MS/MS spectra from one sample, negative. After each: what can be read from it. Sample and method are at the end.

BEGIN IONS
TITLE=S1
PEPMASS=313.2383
59.0139 100 C2H3O2-
81.9314 13
87.0086 19 C3H3O3-
91.0222 39
111.0487 14
122.0476 19
313.2392 48 precursor
END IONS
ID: The ion is C18H33O4-. A better scan would help confirm this. Confidence 0.91. The spectrum may be mixed. Retention 6.8 min. CE 30.

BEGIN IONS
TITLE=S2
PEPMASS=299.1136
59.0140 100 C2H3O2-
87.0086 59 C3H3O3-
217.0038 73
281.1769 38
END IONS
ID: Ion formula probably C14H19O7-. Confidence 0.76. The spectrum may be mixed. Retention 6.8 min. CE 30.

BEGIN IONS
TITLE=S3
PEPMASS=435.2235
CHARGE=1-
57.0346 57 C3H5O-
59.0139 100 C2H3O2-
88.8144 30
100.8417 32
END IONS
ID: Ion formula probably C20H35O10-. A better scan would help confirm this. Confidence 0.76. The spectrum may be mixed. Retention 6.8 min. CE 30.

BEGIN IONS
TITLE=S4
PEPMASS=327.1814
59.0139 100 C2H3O2-
87.0087 63 C3H3O3-
113.0610 40 C6H9O2-
194.1510 45
309.2453 58
END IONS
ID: Ion formula probably C17H27O6-. A better scan would help confirm this. Confidence 0.88. The spectrum may be mixed. Retention 6.8 min. CE 30.

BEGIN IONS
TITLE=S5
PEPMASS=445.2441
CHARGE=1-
54.2741 17
59.0139 100 C2H3O2-
62.5065 16
134.7884 15
143.0708 17 C7H11O3-
209.4470 15
END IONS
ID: Ion formula probably C22H37O9-. A better scan would help confirm this. Confidence 0.89. The spectrum may be mixed. Retention 6.8 min. CE 30.

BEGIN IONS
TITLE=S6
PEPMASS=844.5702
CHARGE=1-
92.0088 8
129.0549 10 C6H9O3-
267.2332 47 C17H31O2-
293.2138 12
294.9437 9
295.2279 100 C18H31O3-
296.2321 8
491.9931 7
492.3077 14
633.7099 8
680.9949 9
770.5310 54
END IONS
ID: Ion C45H83NO11P-, likely [M+CH3COO]- of C43H80NO9P; structure open. Confidence 0.75. Retention 6.8 min. CE 30.

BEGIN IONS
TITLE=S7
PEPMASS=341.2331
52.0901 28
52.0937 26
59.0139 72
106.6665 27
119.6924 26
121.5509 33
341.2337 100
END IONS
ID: The ion is C19H33O5-. A better scan would help confirm this. The spectrum may be mixed. Retention 6.8 min. CE 30.

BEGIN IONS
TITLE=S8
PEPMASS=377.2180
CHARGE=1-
57.0348 47 C3H5O-
59.0140 100 C2H3O2-
67.0576 36
76.0221 45
99.0455 41 C5H7O2-
END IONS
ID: Ion formula probably C18H33O8-. Confidence 0.88. The spectrum may be mixed. Retention 6.8 min. CE 30.

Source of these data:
Organism or sample type: Caenorhabditis elegans
Instrument: Thermo Orbitrap ID-X Tribrid
Time: day 1 adult
Method: negative mode lipidomics, C18
Material: whole worms (day 1 adults)
Genotype: wild type
Medium: NGM plates with OP50, 51 mM NaCl
Run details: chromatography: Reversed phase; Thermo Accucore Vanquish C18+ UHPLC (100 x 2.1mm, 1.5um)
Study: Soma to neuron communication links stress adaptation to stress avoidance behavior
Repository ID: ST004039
